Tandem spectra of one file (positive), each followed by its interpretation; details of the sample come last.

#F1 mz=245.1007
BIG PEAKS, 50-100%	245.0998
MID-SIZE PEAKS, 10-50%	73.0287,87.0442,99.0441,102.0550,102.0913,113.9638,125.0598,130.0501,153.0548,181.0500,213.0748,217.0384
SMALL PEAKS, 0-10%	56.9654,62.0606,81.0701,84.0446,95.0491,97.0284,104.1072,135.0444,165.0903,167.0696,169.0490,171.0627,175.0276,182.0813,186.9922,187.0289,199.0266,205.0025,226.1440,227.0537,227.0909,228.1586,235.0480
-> C9H18NaO6+; most likely C9H18O6 as [M+Na]+. No structure assigned. Eluted at 0.4 min.

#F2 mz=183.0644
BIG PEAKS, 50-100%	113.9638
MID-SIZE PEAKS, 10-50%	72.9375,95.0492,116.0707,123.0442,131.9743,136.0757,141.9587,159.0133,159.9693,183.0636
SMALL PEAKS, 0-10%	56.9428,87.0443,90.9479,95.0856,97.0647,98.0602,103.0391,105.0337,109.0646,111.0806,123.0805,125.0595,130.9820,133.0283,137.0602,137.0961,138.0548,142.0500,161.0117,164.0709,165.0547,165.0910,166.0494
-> Ion formula C9H11O4+; adduct and structure open. This scan alone may not settle the call. Some main peaks are unassigned, so the spectrum may be mixed. Eluted at 0.4 min.

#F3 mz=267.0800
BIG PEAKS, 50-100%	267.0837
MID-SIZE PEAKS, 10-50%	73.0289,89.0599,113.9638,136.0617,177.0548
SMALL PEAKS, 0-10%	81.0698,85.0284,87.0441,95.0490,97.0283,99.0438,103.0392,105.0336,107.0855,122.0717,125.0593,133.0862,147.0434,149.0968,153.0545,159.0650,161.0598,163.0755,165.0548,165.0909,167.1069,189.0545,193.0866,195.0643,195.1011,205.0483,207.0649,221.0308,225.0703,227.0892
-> Fragments with one fitting formula: 149.0968 C10H13O+, 107.0855 C8H11+, 103.0392 C4H7O3+, 89.0599 C4H9O2+, 87.0441 C4H7O2+, 85.0284 C4H5O2+, 81.0698 C6H9+, 73.0289 C3H5O2+. No confident formula. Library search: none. Eluted at 0.4 min.

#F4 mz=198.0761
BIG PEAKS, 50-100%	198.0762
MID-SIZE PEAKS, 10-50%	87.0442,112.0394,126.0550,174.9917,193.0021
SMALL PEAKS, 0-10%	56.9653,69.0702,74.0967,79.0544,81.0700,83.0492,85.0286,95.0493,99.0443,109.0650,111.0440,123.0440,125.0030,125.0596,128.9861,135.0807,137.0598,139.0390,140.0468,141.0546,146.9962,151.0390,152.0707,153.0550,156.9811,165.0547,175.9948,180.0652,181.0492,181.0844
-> Likely calcium adduct ion: CaC3H16N3O4+. Confidence 0.56. Eluted at 0.4 min.

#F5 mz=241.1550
BIG PEAKS, 50-100%	241.1548 [C12H21N2O3+ precursor]
SMALL PEAKS, 0-10%	58.0657 [C3H8N+ loss of C9H13NO3],69.0339 [C4H5O+ loss of C8H16N2O2],73.0289 [C3H5O2+ loss of C9H16N2O],81.0700 [C6H9+ loss of C6H12N2O3],84.0810 [C5H10N+ loss of C7H11NO3],85.0286 [C4H5O2+ loss of C8H16N2O],86.0602 [C4H8NO+ loss of C8H13NO2],87.0442 [C4H7O2+ loss of C8H14N2O],89.0599,97.0284 [C5H5O2+ loss of C7H16N2O],99.0442 [C5H7O2+ loss of C7H14N2O],105.0334 [C7H5O+ loss of C5H16N2O2],106.0369,109.0650 [C7H9O+ loss of C5H12N2O2],111.0442 [C6H7O2+ loss of C6H14N2O],123.0443 [C7H7O2+ loss of C5H14N2O],126.0553 [C6H8NO2+ loss of C6H13NO],128.1073 [C7H14NO+ loss of C5H7NO2],164.0790,178.0864 [C10H12NO2+ loss of C2H9NO],195.1229,196.0972 [C10H14NO3+ loss of C2H7N],201.0068,219.0182,222.0751,223.0603,224.0913,224.1277 [C12H18NO3+ loss of NH3]
-> Tentative composition C12H21N2O3+. Confidence 0.63. Eluted at 0.4 min.

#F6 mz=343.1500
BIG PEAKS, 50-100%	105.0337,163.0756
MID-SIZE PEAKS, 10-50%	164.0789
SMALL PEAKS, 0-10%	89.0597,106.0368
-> Formula candidates: C15H23N2O7+ 0.37. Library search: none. Eluted at 0.4 min.

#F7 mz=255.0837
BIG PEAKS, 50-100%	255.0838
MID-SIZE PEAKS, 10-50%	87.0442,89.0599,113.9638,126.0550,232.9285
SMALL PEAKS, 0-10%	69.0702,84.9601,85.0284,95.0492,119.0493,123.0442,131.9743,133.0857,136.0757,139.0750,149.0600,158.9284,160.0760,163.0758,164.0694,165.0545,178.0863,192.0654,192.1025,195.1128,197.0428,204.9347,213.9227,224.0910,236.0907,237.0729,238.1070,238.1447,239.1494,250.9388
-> Tentative composition C10H16NaO6+. Eluted at 0.4 min.

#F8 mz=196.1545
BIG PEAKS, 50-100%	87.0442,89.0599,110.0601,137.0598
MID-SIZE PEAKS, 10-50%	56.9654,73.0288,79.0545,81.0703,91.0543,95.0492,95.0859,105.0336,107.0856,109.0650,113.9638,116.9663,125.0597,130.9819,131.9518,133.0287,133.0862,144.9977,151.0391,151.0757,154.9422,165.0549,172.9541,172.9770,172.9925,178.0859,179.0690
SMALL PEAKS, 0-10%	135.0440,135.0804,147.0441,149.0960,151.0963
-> Ion formula C8H22NO4+; adduct and structure open. This scan alone may not settle the call. Some main peaks are unassigned, so the spectrum may be mixed. Eluted at 0.4 min.

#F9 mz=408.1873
BIG PEAKS, 50-100%	167.0705 [C9H11O3+]
MID-SIZE PEAKS, 10-50%	168.0741,211.0966 [C11H15O4+ loss of C6H15NO6]
SMALL PEAKS, 0-10%	137.0602,181.0861 [C10H13O3+],193.0861 [C11H13O3+],212.1001
-> Tentatively COc1cc(CC(O)CO)cc(OC)c1OC1OC(CO)C(O)C(O)C1O or a related isomer (C17H26O10, [M+NH4]+). Confidence 0.53. Eluted at 0.4 min.
Possible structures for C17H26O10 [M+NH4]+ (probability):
COc1cc(CC(O)CO)cc(OC)c1OC1OC(CO)C(O)C(O)C1O: 53%
Todatriol glucoside, COc1cc(CC(O)COC2OC(CO)C(O)C(O)C2O)cc(O)c1OC: 10%
COc1cc(CC(O)COC2OC(CO)C(O)C(O)C2O)cc(OC)c1O: 6%
not listed: 31%

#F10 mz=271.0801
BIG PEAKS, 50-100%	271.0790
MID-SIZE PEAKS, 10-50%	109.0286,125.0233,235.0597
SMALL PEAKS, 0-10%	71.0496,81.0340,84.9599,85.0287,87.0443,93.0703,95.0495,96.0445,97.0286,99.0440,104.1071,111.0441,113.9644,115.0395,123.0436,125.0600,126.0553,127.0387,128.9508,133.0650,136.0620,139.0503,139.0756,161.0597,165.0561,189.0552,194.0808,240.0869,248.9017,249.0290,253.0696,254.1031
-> Precursor loses H2O to 253.0696, 2 H2O to 235.0597, C6H10O4 to 125.0233, C6H10O5 to 109.0286. Fragments with one fitting formula: 115.0395 C5H7O3+, 93.0703 C7H9+, 87.0443 C4H7O2+, 85.0287 C4H5O2+, 81.0340 C5H5O+. No confident formula. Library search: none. Eluted at 0.4 min.

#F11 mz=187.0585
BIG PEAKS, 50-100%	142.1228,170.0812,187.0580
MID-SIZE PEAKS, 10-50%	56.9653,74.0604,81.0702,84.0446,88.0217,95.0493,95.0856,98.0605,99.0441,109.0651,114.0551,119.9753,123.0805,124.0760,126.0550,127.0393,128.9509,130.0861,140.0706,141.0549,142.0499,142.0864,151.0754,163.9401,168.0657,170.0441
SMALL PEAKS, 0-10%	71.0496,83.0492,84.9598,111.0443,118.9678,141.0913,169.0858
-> Fragments with one fitting formula: 142.0499 C6H8NO3+, 114.0551 C5H8NO2+, 84.0446 C4H6NO+, 81.0702 C6H9+. No confident formula. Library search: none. Eluted at 0.4 min.

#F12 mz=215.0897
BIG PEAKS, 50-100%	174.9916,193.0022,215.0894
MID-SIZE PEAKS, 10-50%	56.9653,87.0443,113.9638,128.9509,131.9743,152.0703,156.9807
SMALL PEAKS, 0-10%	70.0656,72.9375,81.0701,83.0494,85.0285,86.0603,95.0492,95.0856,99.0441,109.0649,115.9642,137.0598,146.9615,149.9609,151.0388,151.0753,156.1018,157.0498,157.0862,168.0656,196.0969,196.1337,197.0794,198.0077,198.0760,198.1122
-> Fragments with one fitting formula: 87.0443 C4H7O2+, 86.0603 C4H8NO+, 70.0656 C4H8N+. No confident formula. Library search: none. Eluted at 0.4 min.

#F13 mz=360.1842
BIG PEAKS, 50-100%	85.0286 [C4H5O2+],145.0497 [C6H9O4+],163.0755 [C10H11O2+ loss of C3H19NO8]
MID-SIZE PEAKS, 10-50%	97.0286 [C5H5O2+],105.0336 [C7H5O+],127.0390 [C6H7O3+],163.0605 [C6H11O5+ loss of C7H19NO5]
SMALL PEAKS, 0-10%	69.0339 [C4H5O+],86.0320,91.0392 [C3H7O3+],99.0443 [C5H7O2+],109.0287 [C6H5O2+],128.0422,146.0534,149.0597 [C9H9O2+],164.0789
-> C13H30NO10+; most likely C13H26O10 as [M+NH4]+. No structure assigned. This scan alone may not settle the call. Confidence 0.70. Eluted at 0.4 min.

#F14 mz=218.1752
BIG PEAKS, 50-100%	218.1754 [C11H24NO3+ precursor]
MID-SIZE PEAKS, 10-50%	86.0603 [C4H8NO+ loss of C7H16O2],87.0442 [C4H7O2+ loss of C7H17NO],104.1071 [C5H14NO+ loss of C6H10O2],159.0656,172.9547
SMALL PEAKS, 0-10%	56.9653,71.0495 [C4H7O+ loss of C7H17NO2],73.0287 [C3H5O2+ loss of C8H19NO],83.0493 [C5H7O+ loss of C6H17NO2],84.9598,85.0286 [C4H5O2+ loss of C7H19NO],95.0493 [C6H7O+ loss of C5H17NO2],97.0288 [C5H5O2+ loss of C6H19NO],97.0648 [C6H9O+ loss of C5H15NO2],99.0443 [C5H7O2+ loss of C6H17NO],101.0595 [C5H9O2+ loss of C6H15NO],105.0333,109.0649 [C7H9O+ loss of C4H15NO2],111.0441 [C6H7O2+ loss of C5H17NO],113.0597 [C6H9O2+ loss of C5H15NO],118.0864 [C5H12NO2+ loss of C6H12O],139.0389,141.0543,154.9426,155.0707,161.0485,172.1334 [C9H18NO2+ loss of C2H6O],172.9407,173.0485,173.0808,182.0812,190.9529,191.0594,200.0907,200.1288
-> Tentative composition C11H24NO3+. Confidence 0.77. Eluted at 0.4 min.

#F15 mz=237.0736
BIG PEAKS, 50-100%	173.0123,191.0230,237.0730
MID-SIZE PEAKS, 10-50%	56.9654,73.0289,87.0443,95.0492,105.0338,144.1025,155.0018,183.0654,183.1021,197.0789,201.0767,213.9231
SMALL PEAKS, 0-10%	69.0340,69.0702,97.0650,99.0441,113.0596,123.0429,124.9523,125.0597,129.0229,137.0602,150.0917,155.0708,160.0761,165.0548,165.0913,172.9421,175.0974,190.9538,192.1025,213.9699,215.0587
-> Fragments with one fitting formula: 155.0708 C8H11O3+, 87.0443 C4H7O2+, 73.0289 C3H5O2+, 69.0702 C5H9+. No confident formula. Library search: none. Eluted at 0.5 min.

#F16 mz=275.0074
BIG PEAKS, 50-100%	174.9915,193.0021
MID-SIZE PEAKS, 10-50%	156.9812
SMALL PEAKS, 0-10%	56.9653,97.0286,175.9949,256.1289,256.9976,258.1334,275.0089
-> Likely metal adduct ion. Confidence 0.89. Eluted at 0.4 min.

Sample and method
Species: Homo sapiens
Mass spectrometer: Q Exactive
Study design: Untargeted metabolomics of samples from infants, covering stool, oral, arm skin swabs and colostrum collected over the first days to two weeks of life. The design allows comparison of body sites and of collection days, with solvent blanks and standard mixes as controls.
This injection: extract: ethanol-water (9:1); method: C18 reverse phase, positive ESI, Q Exactive; time: day 5; material: arm skin swab
Keywords: SEED, untargeted metabolomics, fecal
